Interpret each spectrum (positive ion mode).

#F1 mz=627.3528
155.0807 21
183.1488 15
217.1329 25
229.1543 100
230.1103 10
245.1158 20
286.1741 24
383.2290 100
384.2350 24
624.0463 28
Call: Tentatively Isoleucine, L-prolyl-phenylalanyl-prolylglycyl-prolyl-, CCC(C)C(NC(=O)C1CCCN1C(=O)CNC(=O)C1CCCN1C(=O)C(Cc1ccccc1)NC(=O)C1CCCN1)C(=O)O or a related isomer (C32H46N6O7, [M+H]+). Likely class: Polypeptides. A better scan would help confirm this. (p = 0.66). RT = 272 s.
Chance of each structure for C32H46N6O7 [M+H]+: 0.66 Isoleucine, L-prolyl-phenylalanyl-prolylglycyl-prolyl-, CCC(C)C(NC(=O)C1CCCN1C(=O)CNC(=O)C1CCCN1C(=O)C(Cc1ccccc1)NC(=O)C1CCCN1)C(=O)O | 0.03 CC(C)CC(NC(=O)C1CCCN1C(=O)CNC(=O)C1CCCN1C(=O)C(Cc1ccccc1)NC(=O)C1CCCN1)C(=O)O (in silico) | 0.31 none of these
Assigned peaks: 155.0807: C7H11N2O2+ | 183.1488: C10H19N2O+ | 217.1329: C13H17N2O+ | 229.1543: C11H21N2O3+ | 286.1741: C13H24N3O4+

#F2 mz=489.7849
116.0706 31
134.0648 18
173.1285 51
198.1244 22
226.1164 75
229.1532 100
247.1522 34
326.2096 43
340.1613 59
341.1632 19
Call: Small ions: 116.0706 C5H10NO2+. RT = 272 s

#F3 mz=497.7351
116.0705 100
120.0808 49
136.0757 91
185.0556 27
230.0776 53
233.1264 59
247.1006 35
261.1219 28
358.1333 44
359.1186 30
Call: Small ions: 120.0808 C8H10N+, 116.0705 C5H10NO2+. RT = 274 s

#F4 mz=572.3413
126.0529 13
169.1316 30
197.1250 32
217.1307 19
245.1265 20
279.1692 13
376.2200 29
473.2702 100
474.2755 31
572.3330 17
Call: Tentatively CC(C)CC(NC(=O)C(Cc1ccccc1)NC(=O)C1CCCN1C(=O)C1CCCN1C(=O)C(N)C(C)C)C(=O)O or a related isomer (C30H45N5O6, [M+H]+). A better scan would help confirm this. (p = 0.51). RT = 274 s.
Chance of each structure for C30H45N5O6 [M+H]+: 0.27 CC(C)CC(NC(=O)C(Cc1ccccc1)NC(=O)C1CCCN1C(=O)C1CCCN1C(=O)C(N)C(C)C)C(=O)O | 0.03 CCC(C)C(NC(=O)C(Cc1ccccc1)NC(=O)C1CCCN1C(=O)C1CCCN1C(=O)C(N)C(C)C)C(=O)O (in silico) | 0.70 none of these
Assigned peaks: 197.1250: C5H17N4O4+ | 245.1265: C14H17N2O2+ | 279.1692: C15H23N2O3+ | 473.2702: C25H37N4O5+ (loss of C5H9NO)

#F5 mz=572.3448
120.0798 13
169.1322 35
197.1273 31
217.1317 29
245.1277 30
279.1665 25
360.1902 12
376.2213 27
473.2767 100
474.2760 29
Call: Tentatively CC(C)CC(NC(=O)C(Cc1ccccc1)NC(=O)C1CCCN1C(=O)C1CCCN1C(=O)C(N)C(C)C)C(=O)O or a related isomer (C30H45N5O6, [M+H]+). Likely class: Polypeptides. (p = 0.59). RT = 276 s.
Chance of each structure for C30H45N5O6 [M+H]+: 0.59 CC(C)CC(NC(=O)C(Cc1ccccc1)NC(=O)C1CCCN1C(=O)C1CCCN1C(=O)C(N)C(C)C)C(=O)O | 0.41 none of these
Assigned peaks: 120.0798: C8H10N+ | 169.1322: C9H17N2O+ | 197.1273: C10H17N2O2+ | 245.1277: C14H17N2O2+ | 279.1665: C10H23N4O5+ | 360.1902: C19H26N3O4+ | 376.2213: C20H30N3O4+ (loss of C10H16N2O2) | 473.2767: C25H37N4O5+ (loss of C5H9NO) | 474.2760: C29H36N3O3+ (loss of CH10N2O3)

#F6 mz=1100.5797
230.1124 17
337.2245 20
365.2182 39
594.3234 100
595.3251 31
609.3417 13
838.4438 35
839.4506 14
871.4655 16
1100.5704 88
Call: Ion formula C55H78N11O13+; adduct and structure open. Likely class: Carboxylic acids and derivatives. (p = 0.98). RT = 283 s

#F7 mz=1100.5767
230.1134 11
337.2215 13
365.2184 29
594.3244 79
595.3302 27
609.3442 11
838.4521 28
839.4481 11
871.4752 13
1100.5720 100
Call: Ion formula C55H78N11O13+; adduct and structure open. Likely class: Carboxylic acids and derivatives. (p = 0.98). RT = 284 s

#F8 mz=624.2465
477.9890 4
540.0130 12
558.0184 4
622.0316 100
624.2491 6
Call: Ion formula C29H39N5NaO7S+; adduct and structure open. Another ion of the same compound would help confirm this. Some main peaks are unassigned, so the spectrum may be mixed. RT = 287 s

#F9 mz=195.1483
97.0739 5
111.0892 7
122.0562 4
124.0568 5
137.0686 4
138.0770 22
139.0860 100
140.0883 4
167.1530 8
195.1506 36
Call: Tentative composition C11H19N2O+. The call may need more than this one scan. (p = 0.76). RT = 291 s.
Assigned peaks: 139.0860: C7H11N2O+ (loss of C4H8) | 167.1530: C10H19N2+ (loss of CO) | 195.1506: precursor

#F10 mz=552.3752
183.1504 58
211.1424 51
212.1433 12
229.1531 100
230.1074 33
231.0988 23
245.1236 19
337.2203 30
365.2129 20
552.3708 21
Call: Likely formula C28H49N5O6 ([M+H]+, ion C28H50N5O6+). (p = 0.87). RT = 291 s.
Chance of each structure for C28H49N5O6 [M+H]+: 0.11 CC(C)CC(N)C(=O)N1CCCC1C(=O)NC(CC(C)C)C(=O)N1CCCC1C(=O)NC(CC(C)C)C(=O)O | 0.04 CCC(C)C(N)C(=O)N1CCCC1C(=O)NC(C(=O)N1CCCC1C(=O)NC(C(=O)O)C(C)CC)C(C)CC (in silico) | 0.85 none of these
Assigned peaks: 211.1424: C11H19N2O2+ | 229.1531: C11H21N2O3+ | 245.1236: C9H17N4O4+ | 337.2203: C17H29N4O3+ | 552.3708: precursor

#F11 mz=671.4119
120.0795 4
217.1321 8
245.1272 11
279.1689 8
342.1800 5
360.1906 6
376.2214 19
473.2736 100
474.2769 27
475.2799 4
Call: Tentatively CC(C)CC(NC(=O)C(Cc1ccccc1)NC(=O)C1CCCN1C(=O)C1CCCN1C(=O)C(NC(=O)C(N)C(C)C)C(C)C)C(=O)O or a related isomer (C35H54N6O7, [M+H]+). Likely class: Polypeptides. (p = 0.58). RT = 292 s.
Chance of each structure for C35H54N6O7 [M+H]+: 0.58 CC(C)CC(NC(=O)C(Cc1ccccc1)NC(=O)C1CCCN1C(=O)C1CCCN1C(=O)C(NC(=O)C(N)C(C)C)C(C)C)C(=O)O | 0.05 CCC(C)C(NC(=O)C(Cc1ccccc1)NC(=O)C1CCCN1C(=O)C1CCCN1C(=O)C(NC(=O)C(N)C(C)C)C(C)C)C(=O)O (in silico) | 0.37 none of these
Assigned peaks: 120.0795: C8H10N+ | 217.1321: C13H17N2O+ | 245.1272: C14H17N2O2+ | 279.1689: C15H23N2O3+ | 342.1800: C19H24N3O3+ | 360.1906: C19H26N3O4+ | 376.2214: C20H30N3O4+

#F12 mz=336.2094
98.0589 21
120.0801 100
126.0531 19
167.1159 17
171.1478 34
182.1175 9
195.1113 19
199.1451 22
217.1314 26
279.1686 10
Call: Ranked ion formulas (unconfirmed): C18H30N3OS+ (53% of fragment height). RT = 292 s

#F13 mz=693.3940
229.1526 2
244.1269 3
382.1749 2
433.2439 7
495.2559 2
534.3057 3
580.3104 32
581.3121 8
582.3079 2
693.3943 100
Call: Tentatively CC(C)CC(NC(=O)C(Cc1ccccc1)NC(=O)C1CCCN1C(=O)C1CCCN1C(=O)C(NC(=O)C(N)C(C)C)C(C)C)C(=O)O or a related isomer (C35H54N6O7, [M+Na]+). Another ion of the same compound would help confirm this. (p = 0.53). RT = 293 s

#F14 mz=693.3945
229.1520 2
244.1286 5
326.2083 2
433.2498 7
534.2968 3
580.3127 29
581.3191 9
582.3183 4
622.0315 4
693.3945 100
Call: Tentatively CC(C)CC(NC(=O)C(Cc1ccccc1)NC(=O)C1CCCN1C(=O)C1CCCN1C(=O)C(NC(=O)C(N)C(C)C)C(C)C)C(=O)O or a related isomer (C35H54N6O7, [M+Na]+). Another ion of the same compound would help confirm this. (p = 0.53). RT = 294 s

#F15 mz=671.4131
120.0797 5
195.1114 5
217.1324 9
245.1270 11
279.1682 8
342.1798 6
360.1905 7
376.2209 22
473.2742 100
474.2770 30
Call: Tentatively CC(C)CC(NC(=O)C(Cc1ccccc1)NC(=O)C1CCCN1C(=O)C1CCCN1C(=O)C(NC(=O)C(N)C(C)C)C(C)C)C(=O)O or a related isomer (C35H54N6O7, [M+H]+). Likely class: Polypeptides. (p = 0.58). RT = 295 s.
Chance of each structure for C35H54N6O7 [M+H]+: 0.58 CC(C)CC(NC(=O)C(Cc1ccccc1)NC(=O)C1CCCN1C(=O)C1CCCN1C(=O)C(NC(=O)C(N)C(C)C)C(C)C)C(=O)O | 0.05 CCC(C)C(NC(=O)C(Cc1ccccc1)NC(=O)C1CCCN1C(=O)C1CCCN1C(=O)C(NC(=O)C(N)C(C)C)C(C)C)C(=O)O (in silico) | 0.37 none of these
Assigned peaks: 120.0797: C8H10N+ | 195.1114: C10H15N2O2+ | 217.1324: C13H17N2O+ | 245.1270: C14H17N2O2+ | 279.1682: C15H23N2O3+ | 342.1798: C19H24N3O3+ | 360.1905: C19H26N3O4+

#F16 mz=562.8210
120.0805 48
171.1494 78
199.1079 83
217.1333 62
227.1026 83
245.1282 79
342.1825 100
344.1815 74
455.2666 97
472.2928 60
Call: Small ions: 120.0805 C8H10N+. RT = 298 s

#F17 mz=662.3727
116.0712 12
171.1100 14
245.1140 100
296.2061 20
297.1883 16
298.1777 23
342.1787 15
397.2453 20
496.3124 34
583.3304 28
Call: Small ions: 116.0712 C5H10NO2+. RT = 310 s

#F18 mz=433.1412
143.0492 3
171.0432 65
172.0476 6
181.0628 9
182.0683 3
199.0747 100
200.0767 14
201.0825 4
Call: [M+H]+ of C21H24N2O6S; best candidate, uncertain: CCOc1ccc2ccccc2c1C(=O)NC(C(=O)O)C1NC(C(=O)O)C(C)(C)S1. (p = 0.69). RT = 315 s.
Chance of each structure for C21H24N2O6S [M+H]+: 0.69 CCOc1ccc2ccccc2c1C(=O)NC(C(=O)O)C1NC(C(=O)O)C(C)(C)S1 | 0.31 none of these

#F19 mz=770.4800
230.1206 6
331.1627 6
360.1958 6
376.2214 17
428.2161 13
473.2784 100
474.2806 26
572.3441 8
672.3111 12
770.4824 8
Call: Likely formula C40H63N7O8 ([M+H]+, ion C40H64N7O8+). Likely class: Polypeptides. A better scan would help confirm this. (p = 0.86). RT = 317 s.
Chance of each structure for C40H63N7O8 [M+H]+: 0.13 CC(C)CC(NC(=O)C(Cc1ccccc1)NC(=O)C1CCCN1C(=O)C1CCCN1C(=O)C(NC(=O)C(NC(=O)C(N)C(C)C)C(C)C)C(C)C)C(=O)O (in silico) | 0.87 none of these
Assigned peaks: 572.3441: C30H46N5O6+ (loss of C10H18N2O2) | 770.4824: precursor

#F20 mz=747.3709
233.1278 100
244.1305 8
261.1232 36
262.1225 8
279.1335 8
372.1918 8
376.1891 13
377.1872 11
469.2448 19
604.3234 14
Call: Likely formula C39H50N6O9 ([M+H]+, ion C39H51N6O9+). Likely class: Polypeptides. A better scan would help confirm this. (p = 0.90). RT = 320 s.
Chance of each structure for C39H50N6O9 [M+H]+: 0.14 CC(C)CC(NC(=O)C(Cc1ccccc1)NC(=O)C1CCC(=O)N1)C(=O)N1CCCC1C(=O)NC(Cc1ccc(O)cc1)C(=O)N1CCCC1C(=O)O (in silico) | 0.86 none of these
Assigned peaks: 233.1278: C13H17N2O2+ | 261.1232: C14H17N2O3+ | 262.1225: C18H16NO+ | 376.1891: C24H26NO3+

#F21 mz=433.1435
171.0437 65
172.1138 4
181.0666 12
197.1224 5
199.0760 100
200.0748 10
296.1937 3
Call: [M+H]+ of C21H24N2O6S; best candidate, uncertain: CCOc1ccc2ccccc2c1C(=O)NC(C(=O)O)C1NC(C(=O)O)C(C)(C)S1. (p = 0.68). RT = 323 s.
Chance of each structure for C21H24N2O6S [M+H]+: 0.68 CCOc1ccc2ccccc2c1C(=O)NC(C(=O)O)C1NC(C(=O)O)C(C)(C)S1 | 0.32 none of these
Assigned peaks: 181.0666: C10H13OS+ | 199.0760: C13H11O2+ | 200.0748: C9H14NO2S+

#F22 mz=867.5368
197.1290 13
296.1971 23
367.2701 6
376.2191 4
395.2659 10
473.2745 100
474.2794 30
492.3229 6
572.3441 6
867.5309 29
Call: Likely formula C45H70N8O9 ([M+H]+, ion C45H71N8O9+). A better scan would help confirm this. (p = 0.74). RT = 325 s.
Assigned peaks: 197.1290: C10H17N2O2+ | 296.1971: C15H26N3O3+ | 867.5309: precursor

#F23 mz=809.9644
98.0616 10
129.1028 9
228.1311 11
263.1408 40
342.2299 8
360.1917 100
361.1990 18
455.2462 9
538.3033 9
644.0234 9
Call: Small ions: 129.1028 C6H13N2O+. RT = 328 s

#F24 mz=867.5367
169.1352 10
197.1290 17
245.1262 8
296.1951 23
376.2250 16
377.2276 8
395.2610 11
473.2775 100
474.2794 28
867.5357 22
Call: Likely formula C45H70N8O9 ([M+H]+, ion C45H71N8O9+). (p = 0.77). RT = 328 s.
Assigned peaks: 197.1290: C10H17N2O2+ | 296.1951: C15H26N3O3+ | 867.5357: precursor

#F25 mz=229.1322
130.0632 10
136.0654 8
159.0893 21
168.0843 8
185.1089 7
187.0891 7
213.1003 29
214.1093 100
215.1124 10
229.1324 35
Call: Tentative composition C14H17N2O+. A better scan would help confirm this. (p = 0.79). RT = 329 s.
Chance of each structure for C14H16N2O [M+H]+: 0.07 7-methoxy-1,2,3,4-tetrahydroacridin-9-amine, COc1ccc2nc3c(c(N)c2c1)CCCC3 | 0.03 1-ethyl-6-methoxy-3H,4H,9H-pyrido[3,4-b]indole, CCC1=NCCc2c1[nH]c1ccc(OC)cc21 | 0.90 none of these
Assigned peaks: 213.1003: C13H13N2O+ (loss of CH4) | 229.1324: precursor

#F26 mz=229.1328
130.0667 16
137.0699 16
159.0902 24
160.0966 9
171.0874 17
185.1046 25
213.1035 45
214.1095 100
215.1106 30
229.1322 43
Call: Tentative composition C14H17N2O+. A better scan would help confirm this. (p = 0.79). RT = 333 s.
Chance of each structure for C14H16N2O [M+H]+: 0.07 7-methoxy-1,2,3,4-tetrahydroacridin-9-amine, COc1ccc2nc3c(c(N)c2c1)CCCC3 | 0.03 1-ethyl-6-methoxy-3H,4H,9H-pyrido[3,4-b]indole, CCC1=NCCc2c1[nH]c1ccc(OC)cc21 | 0.90 none of these
Assigned peaks: 137.0699: C7H9N2O+ (loss of C7H8) | 159.0902: C10H11N2+ (loss of C4H6O) | 229.1322: precursor

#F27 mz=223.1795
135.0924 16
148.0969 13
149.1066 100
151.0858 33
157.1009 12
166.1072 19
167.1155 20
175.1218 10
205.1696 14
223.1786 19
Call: Tentative composition C13H23N2O+. (p = 0.81). RT = 354 s.
Assigned peaks: 135.0924: C8H11N2+ (loss of C5H12O) | 149.1066: C9H13N2+ (loss of C4H10O) | 151.0858: C8H11N2O+ (loss of C5H12) | 175.1218: C11H15N2+ (loss of C2H8O) | 205.1696: C13H21N2+ (loss of H2O) | 223.1786: precursor

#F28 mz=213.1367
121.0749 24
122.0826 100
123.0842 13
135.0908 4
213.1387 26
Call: Ranked ion formulas (unconfirmed): C14H17N2+ (46% of fragment height). RT = 364 s

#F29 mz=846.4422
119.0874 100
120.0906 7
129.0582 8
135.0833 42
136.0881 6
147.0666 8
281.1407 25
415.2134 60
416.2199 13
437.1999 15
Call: Tentative composition C48H64NO12+. Another ion of the same compound would help confirm this. Some main peaks are unassigned, so the spectrum may be mixed. RT = 368 s

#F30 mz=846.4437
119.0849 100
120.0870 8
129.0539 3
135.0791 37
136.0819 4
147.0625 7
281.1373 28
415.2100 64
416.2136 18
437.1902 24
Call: Tentative composition C48H64NO12+. Another ion of the same compound would help confirm this. (p = 0.65). RT = 369 s.
Assigned peaks: 119.0849: C9H11+ | 135.0791: C9H11O+ | 281.1373: C15H21O5+ | 415.2100: C24H31O6+ | 437.1902: C33H25O+

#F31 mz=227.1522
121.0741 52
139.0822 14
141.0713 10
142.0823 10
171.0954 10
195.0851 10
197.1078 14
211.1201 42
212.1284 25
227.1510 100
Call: Unknown. RT = 371 s

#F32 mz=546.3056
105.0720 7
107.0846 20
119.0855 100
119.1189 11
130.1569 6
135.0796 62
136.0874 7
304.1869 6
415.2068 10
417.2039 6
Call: Small ions: 119.0855 C9H11+. RT = 374 s

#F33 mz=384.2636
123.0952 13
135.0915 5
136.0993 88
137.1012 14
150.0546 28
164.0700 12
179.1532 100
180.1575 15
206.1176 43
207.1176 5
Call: Ranked ion formulas (unconfirmed): C23H34N3O2+ (66% of fragment height). RT = 380 s

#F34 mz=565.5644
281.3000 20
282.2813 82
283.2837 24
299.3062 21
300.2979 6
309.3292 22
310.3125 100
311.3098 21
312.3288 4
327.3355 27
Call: Ion formula C36H73N2O2+; adduct and structure open. A better scan would help confirm this. RT = 394 s

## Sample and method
Species: Staphylococcus aureus
Mass spectrometer: impact
Sample metadata: strain: D712; time: 5.25 h; medium: RPMI + 10% LB; method: positive polarity, MS2
Data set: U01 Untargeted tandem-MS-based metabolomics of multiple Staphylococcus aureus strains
